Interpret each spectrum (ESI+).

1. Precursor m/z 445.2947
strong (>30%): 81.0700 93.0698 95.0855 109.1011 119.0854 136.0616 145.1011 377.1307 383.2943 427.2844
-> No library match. Formula: undetermined. Losses from the precursor: H2O to 427.2844. By mass alone: 145.1011 C11H13+, 119.0854 C9H11+, 109.1011 C8H13+, 95.0855 C7H11+, 93.0698 C7H9+, 81.0700 C6H9+. Retention time: 5.0 min.

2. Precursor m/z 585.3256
strong (>30%): 89.0597 [C4H9O2+] 133.0858 355.2628 [C24H35O2+]
medium (5-30%): 73.0286 [C3H5O2+] 81.0699 [C6H9+] 87.0441 [C4H7O2+] 95.0855 [C7H11+] 159.1170 [C12H15+] 177.1121 [C8H17O4+] 373.2733 [C24H37O3+]
-> Best ion formula, uncertain: C30H49O11+. This ion alone may not settle the call. Retention time: 4.4 min.

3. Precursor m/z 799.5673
strong (>30%): 355.2632 [C24H35O2+] 373.2736 [C24H37O3+]
medium (5-30%): 81.0336 [C5H5O+] 213.1637 [C16H21+] 319.2417 [C24H31+] 337.2522 [C24H33O+] 356.2664
weak (<5%): 95.0855 [C7H11+] 159.1169 [C12H15+] 245.1533 [C16H21O2+]
-> Best ion formula, uncertain: C48H79O9+. This ion alone may not settle the call. Retention time: 4.9 min.

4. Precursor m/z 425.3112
strong (>30%): 59.0496 [C3H7O+] 353.2474
medium (5-30%): 57.0339 [C3H5O+] 85.0285 [C4H5O2+] 95.0854 [C7H11+] 117.0909 [C6H13O2+] 159.1168 [C12H15+] 255.2103 335.2364 371.2580
-> [M+H]+ of C21H44O8, probably PPG (7), CC(O)COC(C)COC(C)COC(C)COC(C)COC(C)COC(C)CO. Likely class: Organooxygen compounds. Retention time: 4.2 min.
Candidates for C21H44O8 [M+H]+, with the chance of each: PPG (7), CC(O)COC(C)COC(C)COC(C)COC(C)COC(C)COC(C)CO 0.74; other 0.26

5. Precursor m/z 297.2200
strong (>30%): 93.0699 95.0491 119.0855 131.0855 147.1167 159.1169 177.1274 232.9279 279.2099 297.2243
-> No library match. Formula: undetermined. Losses from the precursor: H2O to 279.2099. By mass alone: 159.1169 C12H15+, 147.1167 C11H15+, 131.0855 C10H11+, 119.0855 C9H11+, 95.0491 C6H7O+, 93.0699 C7H9+. Retention time: 4.7 min.

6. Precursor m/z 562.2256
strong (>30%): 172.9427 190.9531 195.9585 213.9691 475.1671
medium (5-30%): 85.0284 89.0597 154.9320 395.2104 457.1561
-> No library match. Formula: undetermined. By mass alone: 89.0597 C4H9O2+, 85.0284 C4H5O2+. Commonly read as 89.0597 (polyethylene glycol unit), though other structures fit. Retention time: 4.2 min.

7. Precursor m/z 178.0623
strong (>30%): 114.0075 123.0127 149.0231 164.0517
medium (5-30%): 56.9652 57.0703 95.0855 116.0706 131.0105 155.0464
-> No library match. Formula: undetermined. By mass alone: 116.0706 C5H10NO2+, 95.0855 C7H11+, 57.0703 C4H9+. Retention time: 5.0 min.

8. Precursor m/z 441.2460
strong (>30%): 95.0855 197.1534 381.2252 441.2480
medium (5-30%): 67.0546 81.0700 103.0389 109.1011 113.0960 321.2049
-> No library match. Formula: undetermined. Losses from the precursor: C2H4O2 to 381.2252. By mass alone: 113.0960 C7H13O+, 109.1011 C8H13+, 103.0389 C4H7O3+, 95.0855 C7H11+, 81.0700 C6H9+, 67.0546 C5H7+. Retention time: 4.7 min.

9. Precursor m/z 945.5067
strong (>30%): 357.2789 [C24H37O2+]
medium (5-30%): 79.0543 [C6H7+] 81.0336 [C5H5O+] 81.0700 [C6H9+] 83.0492 [C5H7O+] 91.0542 [C7H7+] 93.0698 [C7H9+] 95.0492 [C6H7O+] 105.0698 [C8H9+] 131.0855 [C10H11+]
-> Ion formula C48H81O14S2+; adduct and structure open. A better scan would help confirm this. Retention time: 4.7 min.
Candidates for C24H40O7S [2M+H]+, with the chance of each: Ursodeoxycholic acid 3-sulfate, CC(CCC(=O)O)C1CCC2C3C(O)CC4CC(OS(=O)(=O)O)CCC4(C)C3CCC12C 0.11; CC(CCC(=O)O)C1CCC2C3CCC4CC(OS(=O)(=O)O)CCC4(C)C3CC(O)C12C 0.10; deoxycholic acid 12-sulfate, CC(CCC(=O)O)C1CCC2C3CCC4CC(O)CCC4(C)C3CC(OS(=O)(=O)O)C12C 0.04; Chenodeoxycholic acid sulfate, CC(CCC(=O)O)C1CCC2C3C(OS(=O)(=O)O)CC4CC(O)CCC4(C)C3CCC12C 0.03; other 0.72

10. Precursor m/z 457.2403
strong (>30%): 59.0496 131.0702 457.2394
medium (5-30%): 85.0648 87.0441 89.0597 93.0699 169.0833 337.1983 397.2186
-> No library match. Ranked ion formulas (unconfirmed): C21H38NaO9+ (100% of fragment height). Losses from the precursor: C2H4O2 to 397.2186. By mass alone: 131.0702 C6H11O3+, 93.0699 C7H9+, 89.0597 C4H9O2+, 87.0441 C4H7O2+, 85.0648 C5H9O+, 59.0496 C3H7O+. Commonly read as 89.0597 (polyethylene glycol unit), though other structures fit. Retention time: 4.3 min.

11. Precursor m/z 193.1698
strong (>30%): 137.1072 [C8H13N2+ loss of C4H8] 193.1699 [C12H21N2+ (precursor)]
medium (5-30%): 98.0600 135.0439 146.9965
weak (<5%): 56.9653 70.0654 [C4H8N+] 72.0811 [C4H10N+] 133.1012 134.0965 [C9H12N+ loss of C3H9N]
-> Best ion formula, uncertain: C12H21N2+. Retention time: 4.8 min.

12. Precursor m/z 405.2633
strong (>30%): 93.0698 [C7H9+] 121.0647 [C8H9O+] 147.0804 [C10H11O+] 173.0960 [C12H13O+] 209.1326 [C16H17+] 227.1431 [C16H19O+] 235.1690 [C15H23O2+] 333.2208 [C24H29O+ loss of H8O4] 351.2318 [C24H31O2+ loss of 3 H2O] 369.2423 [C24H33O3+ loss of 2 H2O]
-> Likely formula C24H36O5 ([M+H]+, ion C24H37O5+). Likely class: Steroids and steroid derivatives. A better scan would help confirm this. Retention time: 4.7 min.
Candidates for C24H36O5 [M+H]+, with the chance of each: 3alpha-Hydroxy-11,12-dioxo-5beta-cholan-24-oic Acid, CC(CCC(=O)O)C1CCC2C3CCC4CC(O)CCC4(C)C3C(=O)C(=O)C12C 0.07; 7beta-hydroxy-3,12-dioxo-5beta-cholan-24-oate, CC(CCC(=O)O)C1CCC2C3C(O)CC4CC(=O)CCC4(C)C3CC(=O)C12C 0.04; 3alpha-Hydroxy-1,7-dioxo-5beta-cholan-24-oic Acid, CC(CCC(=O)O)C1CCC2C3C(=O)CC4CC(O)CC(=O)C4(C)C3CCC12C 0.03; other 0.86

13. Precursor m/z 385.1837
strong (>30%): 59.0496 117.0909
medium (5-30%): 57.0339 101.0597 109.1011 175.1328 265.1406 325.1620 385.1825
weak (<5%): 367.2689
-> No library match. Formula: undetermined. By mass alone: 117.0909 C6H13O2+, 109.1011 C8H13+, 101.0597 C5H9O2+, 59.0496 C3H7O+, 57.0339 C3H5O+. Retention time: 3.8 min.

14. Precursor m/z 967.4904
strong (>30%): 81.0336 [C5H5O+] 397.2713 [C24H38NaO3+]
medium (5-30%): 79.0544 [C6H7+] 81.0700 [C6H9+] 83.0492 [C5H7O+] 91.0542 [C7H7+] 93.0698 [C7H9+] 95.0491 [C6H7O+] 105.0700 [C8H9+] 131.0855 [C10H11+]
-> Tentatively CC(CCC(=O)O)C1CCC2C3CCC4CC(OS(=O)(=O)O)CCC4(C)C3CC(O)C12C or a related isomer (C24H40O7S, [2M+Na]+). This ion alone may not settle the call. Retention time: 4.7 min.

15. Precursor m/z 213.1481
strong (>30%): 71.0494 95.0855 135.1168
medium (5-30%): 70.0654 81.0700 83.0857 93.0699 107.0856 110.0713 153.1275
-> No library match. Formula: undetermined. Losses from the precursor: C2H4O2 to 153.1275. By mass alone: 153.1275 C10H17O+, 135.1168 C10H15+, 107.0856 C8H11+, 95.0855 C7H11+, 93.0699 C7H9+, 83.0857 C6H11+, 81.0700 C6H9+, 71.0494 C4H7O+. Retention time: 4.5 min.

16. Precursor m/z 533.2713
strong (>30%): 357.2401 [C21H34NaO3+] 533.2717 [C27H42NaO9+ (precursor)]
medium (5-30%): 89.0597 [C4H9O2+] 133.0859 199.0210 [C6H8NaO6+] 358.2437
weak (<5%): 81.0699 87.0441 [C4H7O2+] 162.9998 177.1123
-> Best ion formula, uncertain: C27H42NaO9+. Retention time: 4.3 min.

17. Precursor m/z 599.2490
strong (>30%): 287.1383 [C16H19N2O3+]
medium (5-30%): 89.0597 133.0858 210.0916 [C14H12NO+] 227.1179 [C14H15N2O+] 254.0806 [C15H12NO3+] 269.1280 [C16H17N2O2+] 270.1105 271.1072 [C15H15N2O3+] 288.1419
-> Likely formula C33H34N4O7 ([M+H]+, ion C33H35N4O7+). Retention time: 5.1 min.
Candidates for C33H34N4O7 [M+H]+, with the chance of each: C=CC1=C(C)C(=Cc2[nH]c(C(=O)c3[nH]c(C=C4NC(=O)C(C)=C4C=C)c(C)c3CCC(=O)O)c(CCC(=O)O)c2C)NC1=O 0.33; other 0.67

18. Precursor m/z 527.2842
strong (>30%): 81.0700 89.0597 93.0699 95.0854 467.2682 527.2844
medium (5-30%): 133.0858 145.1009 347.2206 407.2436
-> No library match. Ranked ion formulas (unconfirmed): C27H43O10+ (90% of fragment height). Under C27H43O10+: main product ions: 407.2436 C23H35O6+, 347.2206 C21H31O4+, 145.1009 C11H13+, 95.0854 C7H11+, 93.0699 C7H9+, 89.0597 C4H9O2+, 81.0700 C6H9+. Losses from the precursor: C6H12O6 to 347.2206. Retention time: 5.1 min.

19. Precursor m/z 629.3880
strong (>30%): 87.0441 [C4H7O2+] 89.0597 [C4H9O2+] 133.0858
medium (5-30%): 73.0287 [C3H5O2+] 81.0701 [C6H9+] 93.0701 [C7H9+] 95.0855 [C7H11+] 162.1127 177.1125 [C8H17O4+] 381.3155
-> Likely formula C33H56O11 ([M+H]+, ion C33H57O11+). Likely class: Steroids and steroid derivatives. Retention time: 4.7 min.

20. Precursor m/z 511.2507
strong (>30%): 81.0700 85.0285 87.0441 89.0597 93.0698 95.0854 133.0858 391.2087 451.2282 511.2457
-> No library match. Ranked ion formulas (unconfirmed): C21H39N2O12+ (100% of fragment height). By mass alone: 95.0854 C7H11+, 93.0698 C7H9+, 89.0597 C4H9O2+, 87.0441 C4H7O2+, 85.0285 C4H5O2+, 81.0700 C6H9+. Commonly read as 89.0597 (polyethylene glycol unit), though other structures fit. Retention time: 4.8 min.

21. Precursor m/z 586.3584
strong (>30%): 89.0597 [C4H9O2+] 515.2999 [C30H43O7+ loss of H9NO3]
medium (5-30%): 81.0699 [C6H9+] 93.0698 [C7H9+] 111.0802 [C7H11O+] 133.0859 201.1635 [C15H21+] 321.2573 [C24H33+] 339.2689 533.3121 [C30H45O8+ loss of 2 H2O + NH3]
-> Best ion formula, uncertain: C30H52NO10+. Retention time: 4.9 min.
Candidates for C30H48O10 [M+NH4]+, with the chance of each: chenodeoxycholoyl-24-O-(beta-glucuronate), CC(CCC(=O)OC1OC(C(=O)O)C(O)C(O)C1O)C1CCC2C3C(O)CC4CC(O)CCC4(C)C3CCC12C 0.31; deoxycholoyl-24-O-(beta-glucuronate), CC(CCC(=O)OC1OC(C(=O)O)C(O)C(O)C1O)C1CCC2C3CCC4CC(O)CCC4(C)C3CC(O)C12C 0.16; hyodeoxycholoyl-24-O-(beta-glucuronate), CC(CCC(=O)OC1OC(C(=O)O)C(O)C(O)C1O)C1CCC2C3CC(O)C4CC(O)CCC4(C)C3CCC12C 0.13; other 0.40

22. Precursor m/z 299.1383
strong (>30%): 123.1168 [C9H15+] 299.1388 [C17H19N2O3+ (precursor)]
medium (5-30%): 81.0700 [C6H9+] 86.0601 [C4H8NO+] 89.0597 121.1010 [C9H13+] 133.0858 161.1323 168.1383 271.1442 [C16H19N2O2+ loss of CO]
-> Best ion formula, uncertain: C17H19N2O3+. A better scan would help confirm this. Retention time: 4.2 min.

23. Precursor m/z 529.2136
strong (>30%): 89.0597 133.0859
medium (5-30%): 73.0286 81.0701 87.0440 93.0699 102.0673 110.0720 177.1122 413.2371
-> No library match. Ranked ion formulas (unconfirmed): C21H37O15+ (88% of fragment height). The first would be C21H36O15 as [M+H]+. Under C21H37O15+: fragments: 413.2371 C18H37O10+, 177.1122 C8H17O4+, 93.0699 C7H9+, 89.0597 C4H9O2+, 87.0440 C4H7O2+, 81.0701 C6H9+, 73.0286 C3H5O2+. Retention time: 4.7 min.

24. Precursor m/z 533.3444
strong (>30%): 533.3466 [C29H50NaO7+ (precursor)]
medium (5-30%): 81.0701 [C6H9+] 89.0597 93.0699 [C7H9+] 95.0854 [C7H11+] 133.0860 157.1012 [C12H13+] 413.2360 465.2536 483.2627
-> Best ion formula, uncertain: C29H50NaO7+. This ion alone may not settle the call. Retention time: 5.0 min.

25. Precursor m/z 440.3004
strong (>30%): 73.0286 [C3H5O2+] 89.0597 115.0753 [C6H11O2+] 133.0857 351.2316 [C24H31O2+ loss of H11NO4] 369.2426 [C24H33O3+ loss of H9NO3] 387.2520 [C24H35O4+ loss of 2 H2O + NH3]
medium (5-30%): 87.0441 [C4H7O2+] 333.2216 405.2643 [C24H37O5+ loss of H2O + NH3]
-> Best ion formula, uncertain: C24H42NO6+. Retention time: 4.1 min.

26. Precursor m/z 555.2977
strong (>30%): 73.0287 [C3H5O2+] 89.0597 133.0859 475.3392 [C27H48NaO5+ loss of SO3]
medium (5-30%): 80.0546 87.0441 [C4H7O2+] 102.0675 177.1122 439.3173 457.3285 [C27H46NaO4+ loss of H2O4S]
-> Likely formula C27H48O8S ([M+Na]+, ion C27H48NaO8S+). Likely class: Steroids and steroid derivatives. This ion alone may not settle the call. Retention time: 4.5 min.

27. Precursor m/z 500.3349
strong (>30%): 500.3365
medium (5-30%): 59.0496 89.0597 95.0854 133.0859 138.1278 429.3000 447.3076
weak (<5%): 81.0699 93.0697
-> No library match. Formula: undetermined. By mass alone: 138.1278 C9H16N+, 95.0854 C7H11+, 93.0697 C7H9+, 89.0597 C4H9O2+, 81.0699 C6H9+, 59.0496 C3H7O+. Commonly read as 89.0597 (polyethylene glycol unit), though other structures fit. Retention time: 4.7 min.

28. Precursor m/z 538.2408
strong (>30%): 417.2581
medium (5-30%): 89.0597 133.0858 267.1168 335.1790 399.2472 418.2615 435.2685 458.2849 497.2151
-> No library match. Formula: undetermined. Losses from the precursor: SO3 to 458.2849. By mass alone: 89.0597 C4H9O2+. Commonly read as 89.0597 (polyethylene glycol unit), though other structures fit. Retention time: 4.6 min.

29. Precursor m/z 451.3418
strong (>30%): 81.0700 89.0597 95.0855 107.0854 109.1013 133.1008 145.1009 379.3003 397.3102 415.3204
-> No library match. Formula: undetermined. Losses from the precursor: 2 H2O to 415.3204, 3 H2O to 397.3102. By mass alone: 145.1009 C11H13+, 109.1013 C8H13+, 107.0854 C8H11+, 95.0855 C7H11+, 89.0597 C4H9O2+, 81.0700 C6H9+. Commonly read as 89.0597 (polyethylene glycol unit), though other structures fit. Retention time: 4.6 min.

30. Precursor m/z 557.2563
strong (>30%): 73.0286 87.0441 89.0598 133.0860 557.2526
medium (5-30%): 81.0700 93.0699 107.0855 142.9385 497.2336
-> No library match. Ranked ion formulas (unconfirmed): C25H42NaO12+ (91% of fragment height); C31H41O7S+ (91% of fragment height). By mass alone: 107.0855 C8H11+, 93.0699 C7H9+, 89.0598 C4H9O2+, 87.0441 C4H7O2+, 81.0700 C6H9+, 73.0286 C3H5O2+. Commonly read as 89.0598 (polyethylene glycol unit), though other structures fit. Retention time: 4.5 min.

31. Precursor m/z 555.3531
strong (>30%): 89.0598 [C4H9O2+] 355.2632
medium (5-30%): 59.0496 [C3H7O+] 73.0286 [C3H5O2+] 81.0699 [C6H9+] 87.0441 [C4H7O2+] 95.0856 [C7H11+] 133.0859 356.2661 373.2744 [C24H37O3+]
-> Likely formula C30H50O9 ([M+H]+, ion C30H51O9+). Likely class: Steroids and steroid derivatives. Retention time: 4.9 min.

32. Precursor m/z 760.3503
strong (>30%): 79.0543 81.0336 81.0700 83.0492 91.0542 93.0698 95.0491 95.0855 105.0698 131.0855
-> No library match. Formula: undetermined. By mass alone: 131.0855 C10H11+, 105.0698 C8H9+, 95.0855 C7H11+, 95.0491 C6H7O+, 93.0698 C7H9+, 91.0542 C7H7+, 83.0492 C5H7O+, 81.0700 C6H9+, 81.0336 C5H5O+, 79.0543 C6H7+. Commonly read as 91.0542 (benzyl or tropylium), though other structures fit. Retention time: 4.1 min.

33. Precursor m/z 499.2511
strong (>30%): 439.2293 [C21H36NaO8+ loss of C2H4O2] 499.2504 [C23H40NaO10+ (precursor)]
medium (5-30%): 67.0545 [C5H7+] 81.0700 [C6H9+] 89.0597 [C4H9O2+] 93.0698 [C7H9+] 95.0854 [C7H11+] 125.0573 [C5H10NaO2+] 319.1878 [C17H28NaO4+] 379.2083 [C19H32NaO6+]
-> Best ion formula, uncertain: C23H40NaO10+. Retention time: 4.8 min.

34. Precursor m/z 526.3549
strong (>30%): 81.0700 [C6H9+] 89.0597 93.0698 [C7H9+] 95.0854 [C7H11+] 107.0852 [C8H11+] 119.0856 [C9H11+] 121.1009 [C9H13+] 133.0857 135.1167 [C10H15+] 161.1325 [C12H17+]
-> Likely formula C29H51NO5S ([M+H]+, ion C29H52NO5S+). Likely class: Steroids and steroid derivatives. Retention time: 5.0 min.

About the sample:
Source: Homo sapiens
MS platform: Q Exactive
Study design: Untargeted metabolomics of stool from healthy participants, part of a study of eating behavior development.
Extract: ethanol-water (9:1)
Method: C18 RP-UHPLC, Q Exactive, positive mode
Clinical group: healthy
Material: stool
Title: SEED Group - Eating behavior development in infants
